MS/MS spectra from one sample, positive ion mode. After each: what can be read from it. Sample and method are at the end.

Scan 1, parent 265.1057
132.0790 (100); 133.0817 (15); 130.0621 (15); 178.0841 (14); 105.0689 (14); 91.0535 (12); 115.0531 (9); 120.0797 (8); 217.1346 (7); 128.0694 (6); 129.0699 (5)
Small ions: 129.0699 C10H9+, 120.0797 C8H10N+, 115.0531 C9H7+, 105.0689 C8H9+, 91.0535 C7H7+. No formula scored well. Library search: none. RT = 1.5 min

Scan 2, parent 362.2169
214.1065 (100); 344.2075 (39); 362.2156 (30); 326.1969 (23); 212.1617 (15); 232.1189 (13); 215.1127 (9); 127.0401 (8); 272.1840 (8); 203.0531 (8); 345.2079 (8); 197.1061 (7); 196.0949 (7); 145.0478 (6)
No formula scored well. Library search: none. RT = 1.5 min

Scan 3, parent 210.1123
96.0438 (100) (C5H6NO+); 210.1112 (57) (C11H16NO3+ precursor); 97.0469 (11); 73.0301 (4)
Likely formula C11H15NO3 ([M+H]+, ion C11H16NO3+). (p = 0.90). RT = 1.6 min

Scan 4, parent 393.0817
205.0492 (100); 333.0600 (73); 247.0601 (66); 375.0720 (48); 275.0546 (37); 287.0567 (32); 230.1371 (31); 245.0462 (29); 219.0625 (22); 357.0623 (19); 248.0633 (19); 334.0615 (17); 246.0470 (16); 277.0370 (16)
Losses from the precursor: C2H4O2 to 333.0600. No formula scored well. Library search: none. RT = 1.6 min

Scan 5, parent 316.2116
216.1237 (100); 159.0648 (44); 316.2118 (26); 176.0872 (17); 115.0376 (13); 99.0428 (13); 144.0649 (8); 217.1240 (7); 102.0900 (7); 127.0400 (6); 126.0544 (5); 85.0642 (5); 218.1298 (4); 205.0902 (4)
The ion is C16H30NO5+. RT = 1.6 min

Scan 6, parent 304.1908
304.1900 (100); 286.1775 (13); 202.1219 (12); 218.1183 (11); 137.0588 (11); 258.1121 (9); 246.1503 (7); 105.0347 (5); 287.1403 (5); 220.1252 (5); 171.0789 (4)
Tentative composition C18H26NO3+. RT = 1.8 min

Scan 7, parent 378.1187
252.0845 (100) (C12H14NO5+); 137.0599 (21) (C8H9O2+); 179.0690 (14) (C10H11O3+); 144.0661 (11); 188.0392 (10) (C3H10NO8+); 192.0686 (10); 253.0952 (10); 203.0531 (9) (C8H11O6+); 378.1162 (8) (C18H20NO8+ precursor); 162.0526 (6); 234.0735 (5); 138.0649 (5); 254.1027 (5) (C12H16NO5+); 121.0658 (5)
Tentative composition C18H20NO8+. (p = 0.66). RT = 1.8 min

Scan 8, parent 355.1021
235.0598 (100) (C12H11O5+); 205.0488 (56) (C11H9O4+); 206.0550 (28); 319.0808 (22) (C16H15O7+ (loss of 2 H2O)); 259.0590 (17) (C14H11O5+ (loss of C2H8O4)); 245.0803 (16) (C14H13O4+); 219.0649 (14) (C12H11O4+); 289.0703 (12) (C15H13O6+ (loss of CH6O3)); 236.0621 (10); 337.0920 (10) (C16H17O8+ (loss of H2O)); 265.0706 (9) (C13H13O6+ (loss of C3H6O3)); 233.0437 (8) (C12H9O5+); 301.0715 (8); 247.0589 (7) (C13H11O5+)
Tentatively Biflorin, Cc1cc(=O)c2c(O)c(C3OC(CO)C(O)C(O)C3O)c(O)cc2o1 or a related isomer (C16H18O9, [M+H]+). (p = 0.52). RT = 2.0 min.
Chance of each structure for C16H18O9 [M+H]+: Biflorin, Cc1cc(=O)c2c(O)c(C3OC(CO)C(O)C(O)C3O)c(O)cc2o1 (24%) | Isobiflorin, Cc1cc(=O)c2c(O)cc(O)c(C3OC(CO)C(O)C(O)C3O)c2o1 (21%) | something else (55%)

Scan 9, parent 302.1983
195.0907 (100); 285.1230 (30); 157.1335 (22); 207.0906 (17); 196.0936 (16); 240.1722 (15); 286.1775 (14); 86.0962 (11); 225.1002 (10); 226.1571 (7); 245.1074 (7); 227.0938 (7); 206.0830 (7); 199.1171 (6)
Small ions: 157.1335 C8H17N2O+, 86.0962 C5H12N+. No formula scored well. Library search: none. RT = 2.4 min

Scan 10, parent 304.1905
304.1908 (100) (C18H26NO3+ precursor); 195.0910 (55); 240.1748 (44) (C17H22N+ (loss of CH2O2 + H2O)); 286.1800 (36) (C18H24NO2+ (loss of H2O)); 226.1579 (27) (C16H20N+ (loss of C2H6O3)); 285.1219 (15); 196.0958 (10); 271.1576 (9); 287.1826 (8); 207.0909 (8); 241.1761 (8); 258.1834 (7) (C17H24NO+ (loss of CH2O2)); 198.1271 (6) (C14H16N+); 227.1635 (6)
Tentative composition C18H26NO3+. (p = 0.61). RT = 2.4 min

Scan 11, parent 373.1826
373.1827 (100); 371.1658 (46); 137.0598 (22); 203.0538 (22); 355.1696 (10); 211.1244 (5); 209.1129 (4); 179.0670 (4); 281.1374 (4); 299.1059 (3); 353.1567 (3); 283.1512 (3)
Losses from the precursor: H2O to 355.1696. Formula candidates: C16H30NaO8+ 0.81. Top candidate: [M+Na]+ of C16H30O8. If C16H30NaO8+: peaks explained: 355.1696 C16H28NaO7+, 281.1374 C15H21O5+, 209.1129 C10H18NaO3+, 203.0538 C8H11O6+, 179.0670 C8H12NaO3+, 137.0598 C8H9O2+. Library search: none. RT = 2.5 min

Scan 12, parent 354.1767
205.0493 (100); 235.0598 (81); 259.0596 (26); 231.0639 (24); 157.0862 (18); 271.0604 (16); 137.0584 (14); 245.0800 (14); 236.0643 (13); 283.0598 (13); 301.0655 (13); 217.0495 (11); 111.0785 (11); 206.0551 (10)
Small ions: 157.0862 C8H13O3+. No formula scored well. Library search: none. RT = 2.5 min

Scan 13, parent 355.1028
205.0488 (100) (C11H9O4+); 235.0598 (93) (C12H11O5+); 259.0608 (31); 245.0812 (18) (C14H13O4+); 231.0657 (17); 206.0547 (16); 271.0586 (15) (C15H11O5+ (loss of CH8O4)); 217.0504 (12); 283.0602 (12) (C16H11O5+ (loss of H8O4)); 301.0714 (11); 203.0531 (9) (C8H11O6+); 255.0636 (8) (C15H11O4+); 189.0536 (7) (C11H9O3+); 236.0615 (7)
Tentatively Biflorin, Cc1cc(=O)c2c(O)c(C3OC(CO)C(O)C(O)C3O)c(O)cc2o1 or a related isomer (C16H18O9, [M+H]+). (p = 0.51). RT = 2.6 min.
Chance of each structure for C16H18O9 [M+H]+: Biflorin, Cc1cc(=O)c2c(O)c(C3OC(CO)C(O)C(O)C3O)c(O)cc2o1 (19%) | Isobiflorin, Cc1cc(=O)c2c(O)cc(O)c(C3OC(CO)C(O)C(O)C3O)c2o1 (19%) | something else (62%)

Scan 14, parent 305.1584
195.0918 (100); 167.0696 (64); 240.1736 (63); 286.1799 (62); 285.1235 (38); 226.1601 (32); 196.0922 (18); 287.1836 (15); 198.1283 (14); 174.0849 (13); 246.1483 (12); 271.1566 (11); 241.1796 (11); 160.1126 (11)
No formula scored well. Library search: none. RT = 2.7 min

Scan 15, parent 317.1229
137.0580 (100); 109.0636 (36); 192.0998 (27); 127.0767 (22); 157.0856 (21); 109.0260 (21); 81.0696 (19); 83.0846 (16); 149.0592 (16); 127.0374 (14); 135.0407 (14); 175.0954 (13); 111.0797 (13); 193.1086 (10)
Likely formula C14H20O8 ([M+H]+, ion C14H21O8+). RT = 2.8 min

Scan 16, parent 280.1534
221.0806 (100) (C12H13O4+ (loss of C3H9N)); 177.0540 (58) (C10H9O3+); 145.0279 (36) (C9H5O2+); 206.0572 (10) (C11H10O4+•); 222.0846 (10); 149.0600 (5) (C9H9O2+); 178.0571 (5); 109.0278 (5) (C6H5O2+); 117.0320 (4) (C8H5O+)
Tentatively Feruloylcholine, COc1cc(C=CC(=O)OCC[N+](C)(C)C)ccc1O or a related isomer (C15H22NO4, [M]+). Likely class: Cinnamic acids and derivatives. (p = 0.53). RT = 2.9 min.
Chance of each structure for C15H22NO4 [M]+: Feruloylcholine, COc1cc(C=CC(=O)OCC[N+](C)(C)C)ccc1O (45%) | COc1ccc(C=CC(=O)OCC[N+](C)(C)C)cc1O (5%) | something else (50%)

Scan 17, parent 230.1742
184.1694 (100) (C11H22NO+ (loss of CH2O2)); 166.1603 (40); 95.0854 (15) (C7H11+); 185.1730 (12); 112.1089 (11); 156.1727 (11); 151.1128 (6)
Tentative composition C12H24NO3+. The call may need more than this one scan. (p = 0.72). RT = 2.9 min

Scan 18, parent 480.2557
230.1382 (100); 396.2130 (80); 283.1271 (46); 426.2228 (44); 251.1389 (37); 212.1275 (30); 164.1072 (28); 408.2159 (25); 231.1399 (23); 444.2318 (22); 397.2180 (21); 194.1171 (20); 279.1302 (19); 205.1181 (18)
Losses from the precursor: 2 H2O to 444.2318, 3 H2O to 426.2228. Small ions: 164.1072 C10H14NO+. No formula scored well. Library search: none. RT = 3.1 min

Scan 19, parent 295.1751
97.1000 (100) (C7H13+); 85.0276 (96) (C4H5O2+); 127.0383 (60) (C6H7O3+); 145.0465 (40); 97.0273 (37) (C5H5O2+); 115.1102 (35) (C7H15O+); 109.0284 (29) (C6H5O2+); 135.0439 (21) (C8H7O2+); 202.1060 (20); 102.0901 (20); 123.1162 (14) (C9H15+); 69.0333 (10) (C4H5O+); 110.0307 (8); 163.0580 (7)
Likely formula C13H26O7 ([M+H]+, ion C13H27O7+). (p = 0.83). RT = 3.1 min

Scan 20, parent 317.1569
317.1564 (100) (C13H26NaO7+ precursor); 315.1407 (48); 157.0851 (36) (C8H13O3+); 83.0853 (23) (C6H11+); 111.0801 (20) (C7H11O+); 97.0281 (17) (C5H5O2+); 245.0450 (16); 175.0971 (12); 139.0753 (10) (C8H11O2+); 127.0368 (8) (C4H8NaO3+); 217.0495 (7); 109.0280 (6) (C6H5O2+); 91.0542 (5) (C7H7+); 109.1011 (5) (C8H13+)
Likely formula C13H26O7 ([M+Na]+, ion C13H26NaO7+). Another ion of the same compound would help confirm this. (p = 0.79). RT = 3.2 min

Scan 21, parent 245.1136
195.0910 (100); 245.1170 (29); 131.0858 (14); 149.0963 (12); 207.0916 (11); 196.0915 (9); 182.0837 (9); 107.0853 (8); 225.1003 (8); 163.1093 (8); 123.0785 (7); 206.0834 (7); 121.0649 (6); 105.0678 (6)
Small ions: 149.0963 C10H13O+, 131.0858 C10H11+, 121.0649 C8H9O+, 107.0853 C8H11+. No formula scored well. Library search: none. RT = 3.2 min

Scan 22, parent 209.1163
131.0836 (100); 149.0960 (88) (C10H13O+ (loss of C2H4O2)); 107.0851 (88) (C8H11+); 105.0688 (55) (C8H9+); 145.1003 (49) (C11H13+ (loss of CH2O2 + H2O)); 91.0538 (47) (C7H7+); 121.1012 (36) (C9H13+ (loss of C3H4O3)); 79.0545 (34) (C6H7+); 117.0684 (28) (C9H9+ (loss of C3H8O3)); 93.0693 (27) (C7H9+); 105.0434 (26); 121.0631 (25); 107.0469 (21); 129.0700 (19) (C10H9+ (loss of C2H8O3))
The ion is C12H17O3+. (p = 1.00). RT = 3.3 min

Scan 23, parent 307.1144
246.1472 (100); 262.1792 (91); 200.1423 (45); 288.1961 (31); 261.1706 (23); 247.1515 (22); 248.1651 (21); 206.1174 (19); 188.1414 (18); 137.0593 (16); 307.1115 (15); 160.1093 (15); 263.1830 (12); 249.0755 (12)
No formula scored well. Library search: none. RT = 3.3 min

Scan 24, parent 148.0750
120.0436 (100) (C7H6NO+ (loss of C2H4)); 130.0644 (69) (C9H8N+ (loss of H2O)); 92.0494 (36) (C6H6N+ (loss of C3H4O)); 106.0654 (12) (C7H8N+ (loss of C2H2O)); 91.0551 (11); 121.0473 (9); 105.0435 (9); 148.0753 (9) (C9H10NO+ precursor); 103.0542 (8) (C8H7+ (loss of CH3NO)); 92.0281 (8); 77.0374 (7) (C6H5+ (loss of C3H5NO)); 131.0671 (7); 128.0609 (7); 65.0401 (4)
Likely formula C9H9NO ([M+H]+, ion C9H10NO+). (p = 0.84). RT = 3.4 min

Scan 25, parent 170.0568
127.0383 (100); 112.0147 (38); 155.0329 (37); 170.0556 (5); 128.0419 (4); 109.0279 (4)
Formula candidates: C4H13NO4P+ 0.28. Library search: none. RT = 3.4 min

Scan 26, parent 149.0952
91.0534 (100) (C7H7+ (loss of C3H6O)); 120.0453 (11); 92.0549 (11); 128.0607 (10); 130.0636 (8); 115.0537 (5) (C9H7+ (loss of CH6O)); 95.0483 (4); 116.0605 (3); 105.0432 (3)
Likely formula C10H12O ([M+H]+, ion C10H13O+). (p = 0.86). RT = 3.4 min.
Chance of each structure for C10H12O [M+H]+: Anethole, CC=Cc1ccc(OC)cc1 (31%) | Butyrophenone, CCCC(=O)c1ccccc1 (3%) | something else (66%)

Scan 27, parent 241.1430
123.0788 (100); 149.0944 (84); 137.0940 (40); 135.0795 (39) (C9H11O+); 159.1164 (33) (C12H15+ (loss of CH6O4)); 105.0684 (28) (C8H9+); 121.1002 (28) (C9H13+); 163.1112 (26) (C11H15O+ (loss of C2H6O3)); 93.0696 (24) (C7H9+); 177.1273 (23) (C12H17O+ (loss of CH2O2 + H2O)); 107.0843 (23) (C8H11+); 119.0847 (21) (C9H11+); 133.0985 (20); 109.1010 (19) (C8H13+)
The ion is C13H21O4+. (p = 0.93). RT = 3.5 min

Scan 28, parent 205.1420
121.0638 (100) (C8H9O+ (loss of C2H12O3)); 93.0697 (83) (C7H9+); 91.0539 (49) (C7H7+); 105.0445 (30); 119.0842 (18) (C9H11+ (loss of CH10O4)); 163.1114 (17); 105.0691 (16) (C8H9+); 172.0876 (15); 129.0681 (14); 145.0991 (14); 135.1164 (13); 77.0383 (13) (C6H5+); 159.1163 (12); 107.0852 (11) (C8H11+ (loss of C2H10O4))
Likely formula C10H20O4 ([M+H]+, ion C10H21O4+). A better scan would help confirm this. (p = 0.89). RT = 3.6 min

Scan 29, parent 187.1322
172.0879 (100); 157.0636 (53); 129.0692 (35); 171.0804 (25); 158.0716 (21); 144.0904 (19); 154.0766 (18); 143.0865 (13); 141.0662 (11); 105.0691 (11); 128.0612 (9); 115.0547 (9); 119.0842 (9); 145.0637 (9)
Tentative composition C10H19O3+. Another ion of the same compound would help confirm this. Some main peaks are unassigned, so the spectrum may be mixed. RT = 3.6 min

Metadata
Source given for the study: food metagenome
Acquired on: maXis
Preparation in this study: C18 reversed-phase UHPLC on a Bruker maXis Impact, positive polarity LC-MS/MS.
Run details: setting: food; method: maXis Impact C18 RP-UHPLC positive mode; material: Raw Honey
Project: GFOP CMI workshop test data
